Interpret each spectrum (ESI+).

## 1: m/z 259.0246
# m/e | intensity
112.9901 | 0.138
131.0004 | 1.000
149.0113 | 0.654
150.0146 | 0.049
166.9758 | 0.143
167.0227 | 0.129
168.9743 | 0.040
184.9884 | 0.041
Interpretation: Likely metal adduct ion. Confidence 0.82. It comes off at 0.1 min.

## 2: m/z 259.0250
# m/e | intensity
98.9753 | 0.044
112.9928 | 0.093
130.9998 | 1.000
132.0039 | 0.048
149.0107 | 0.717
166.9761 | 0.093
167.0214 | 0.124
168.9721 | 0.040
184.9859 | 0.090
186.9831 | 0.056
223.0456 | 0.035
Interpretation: Likely metal adduct ion. Confidence 0.82. It comes off at 0.6 min.

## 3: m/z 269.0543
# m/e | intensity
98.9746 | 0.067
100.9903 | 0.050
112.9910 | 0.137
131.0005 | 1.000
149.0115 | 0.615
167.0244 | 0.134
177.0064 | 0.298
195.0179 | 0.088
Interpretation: Likely metal adduct ion. Confidence 0.70. It comes off at 0.7 min.

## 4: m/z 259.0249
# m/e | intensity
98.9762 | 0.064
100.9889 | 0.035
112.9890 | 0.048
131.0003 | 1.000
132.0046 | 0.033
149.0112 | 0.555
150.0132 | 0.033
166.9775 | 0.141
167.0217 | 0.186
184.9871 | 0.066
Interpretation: Likely metal adduct ion. Confidence 0.82. It comes off at 1.1 min.

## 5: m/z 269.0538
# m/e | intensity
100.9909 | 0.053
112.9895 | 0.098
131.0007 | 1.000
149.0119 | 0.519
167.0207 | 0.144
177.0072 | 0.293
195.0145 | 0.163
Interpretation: Likely metal adduct ion. Confidence 0.70. It comes off at 1.2 min.

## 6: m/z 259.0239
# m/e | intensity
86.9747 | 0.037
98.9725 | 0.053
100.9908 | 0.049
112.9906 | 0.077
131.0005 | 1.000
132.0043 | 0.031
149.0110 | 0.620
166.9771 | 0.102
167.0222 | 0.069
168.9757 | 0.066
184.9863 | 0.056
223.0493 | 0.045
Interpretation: Likely metal adduct ion. Confidence 0.82. It comes off at 1.6 min.

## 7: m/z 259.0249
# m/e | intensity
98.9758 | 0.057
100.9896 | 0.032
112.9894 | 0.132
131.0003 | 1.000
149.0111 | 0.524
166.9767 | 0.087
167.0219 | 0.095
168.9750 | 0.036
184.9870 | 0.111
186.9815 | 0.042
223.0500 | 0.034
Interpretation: Likely metal adduct ion. Confidence 0.82. It comes off at 2.2 min.

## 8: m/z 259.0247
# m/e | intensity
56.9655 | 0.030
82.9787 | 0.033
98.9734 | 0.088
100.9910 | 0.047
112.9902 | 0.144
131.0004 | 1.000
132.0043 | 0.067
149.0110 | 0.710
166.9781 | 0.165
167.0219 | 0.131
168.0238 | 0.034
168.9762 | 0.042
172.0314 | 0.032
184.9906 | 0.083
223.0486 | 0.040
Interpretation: Likely metal adduct ion. Confidence 0.82. It comes off at 2.7 min.

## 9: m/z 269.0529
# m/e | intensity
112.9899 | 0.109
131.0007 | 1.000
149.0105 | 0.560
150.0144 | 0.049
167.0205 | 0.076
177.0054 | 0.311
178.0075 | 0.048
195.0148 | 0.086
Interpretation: Likely metal adduct ion. Confidence 0.70. It comes off at 2.8 min.

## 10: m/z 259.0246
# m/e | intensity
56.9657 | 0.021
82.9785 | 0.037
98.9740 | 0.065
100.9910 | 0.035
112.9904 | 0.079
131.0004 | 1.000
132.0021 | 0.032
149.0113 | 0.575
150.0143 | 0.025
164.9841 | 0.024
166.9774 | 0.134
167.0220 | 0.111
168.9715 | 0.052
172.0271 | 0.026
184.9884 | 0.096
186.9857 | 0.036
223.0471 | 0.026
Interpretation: Likely metal adduct ion. Confidence 0.82. It comes off at 3.2 min.

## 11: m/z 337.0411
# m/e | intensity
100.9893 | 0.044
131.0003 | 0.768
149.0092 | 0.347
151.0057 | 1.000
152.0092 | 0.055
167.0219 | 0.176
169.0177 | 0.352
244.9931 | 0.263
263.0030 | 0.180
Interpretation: Likely metal adduct ion. Confidence 0.69. It comes off at 3.3 min.

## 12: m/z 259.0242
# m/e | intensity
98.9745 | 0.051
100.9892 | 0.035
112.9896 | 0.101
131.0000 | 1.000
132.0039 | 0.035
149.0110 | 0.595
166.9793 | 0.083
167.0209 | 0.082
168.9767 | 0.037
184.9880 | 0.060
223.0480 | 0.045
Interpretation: Likely metal adduct ion. Confidence 0.82. It comes off at 3.8 min.

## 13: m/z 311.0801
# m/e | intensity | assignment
92.0489 | 0.090 | C6H6N+
108.0434 | 0.370 | C6H6NO+
109.0471 | 0.027 | 
127.0496 | 0.033 | 
141.0520 | 0.040 | 
154.0594 | 0.113 | C6H8N3O2+
155.0676 | 0.081 | 
156.0104 | 0.388 | C6H6NO2S+
156.0756 | 1.000 | C6H10N3O2+
157.0132 | 0.028 | 
157.0473 | 0.032 | 
157.0785 | 0.074 | 
173.0571 | 0.077 | 
218.0223 | 0.083 | C6H8N3O4S+ (loss of C6H7N)
230.0796 | 0.044 | 
245.1023 | 0.109 | C12H13N4O2+ (loss of H2O2S)
311.0802 | 0.176 | C12H15N4O4S+ precursor
Interpretation: [M+H]+ of C12H14N4O4S, probably Sulfadimethoxine, COc1cc(NS(=O)(=O)c2ccc(N)cc2)nc(OC)n1. Confidence 0.79. It comes off at 3.8 min.
Possible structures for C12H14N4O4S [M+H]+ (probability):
  Sulfadimethoxine, COc1cc(NS(=O)(=O)c2ccc(N)cc2)nc(OC)n1, p=0.79
  sulphamoprine, COc1cc(OC)nc(NS(=O)(=O)c2ccc(N)cc2)n1, p=0.09
  Sulfadoxine, COc1ncnc(NS(=O)(=O)c2ccc(N)cc2)c1OC, p=0.05
  other, p=0.07

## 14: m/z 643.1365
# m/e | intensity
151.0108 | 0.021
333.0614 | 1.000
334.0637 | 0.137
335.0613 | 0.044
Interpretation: Tentative composition C24H28N8NaO8S2+. Confidence 0.79. It comes off at 3.9 min.

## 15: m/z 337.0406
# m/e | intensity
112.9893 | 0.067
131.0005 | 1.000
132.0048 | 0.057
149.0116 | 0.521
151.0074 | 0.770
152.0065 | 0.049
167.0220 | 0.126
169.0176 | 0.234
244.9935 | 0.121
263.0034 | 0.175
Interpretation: Likely metal adduct ion. Confidence 0.69. It comes off at 3.9 min.

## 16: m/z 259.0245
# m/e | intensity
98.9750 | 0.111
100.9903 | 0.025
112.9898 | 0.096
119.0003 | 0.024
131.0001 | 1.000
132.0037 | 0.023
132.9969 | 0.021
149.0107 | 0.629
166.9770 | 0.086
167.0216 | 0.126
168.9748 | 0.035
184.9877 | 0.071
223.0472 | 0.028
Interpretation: Likely metal adduct ion. Confidence 0.82. It comes off at 4.3 min.

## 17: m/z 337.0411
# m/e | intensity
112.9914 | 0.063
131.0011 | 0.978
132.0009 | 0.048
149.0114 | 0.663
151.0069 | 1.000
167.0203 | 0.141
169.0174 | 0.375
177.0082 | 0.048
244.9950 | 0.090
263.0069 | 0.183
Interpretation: Likely metal adduct ion. Confidence 0.69. It comes off at 4.4 min.

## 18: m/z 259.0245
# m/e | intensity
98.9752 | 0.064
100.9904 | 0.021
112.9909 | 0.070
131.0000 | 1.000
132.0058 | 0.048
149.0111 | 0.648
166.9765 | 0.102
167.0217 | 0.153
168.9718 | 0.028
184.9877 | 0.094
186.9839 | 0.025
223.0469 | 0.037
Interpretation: Likely metal adduct ion. Confidence 0.82. It comes off at 4.9 min.

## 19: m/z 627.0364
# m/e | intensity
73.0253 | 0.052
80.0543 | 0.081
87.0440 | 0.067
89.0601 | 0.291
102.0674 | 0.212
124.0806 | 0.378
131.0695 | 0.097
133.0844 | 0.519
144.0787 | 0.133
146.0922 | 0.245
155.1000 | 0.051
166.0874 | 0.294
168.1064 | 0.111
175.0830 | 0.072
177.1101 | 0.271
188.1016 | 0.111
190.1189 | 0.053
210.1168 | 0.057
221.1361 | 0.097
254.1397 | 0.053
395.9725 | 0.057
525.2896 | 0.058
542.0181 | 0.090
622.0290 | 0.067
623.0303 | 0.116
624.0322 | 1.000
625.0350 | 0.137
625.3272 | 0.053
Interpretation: Small ions: 89.0601 C4H9O2+, 87.0440 C4H7O2+. Possible markers: 89.0601 (polyethylene glycol unit). No formula scored well. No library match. It comes off at 4.9 min.

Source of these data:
Acquired on: maXis
Study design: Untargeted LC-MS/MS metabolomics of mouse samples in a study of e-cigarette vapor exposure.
Sample metadata: run type: blank; method: C18 reversed-phase UHPLC, positive mode, maXis Impact
Title: SEED - - E-cig
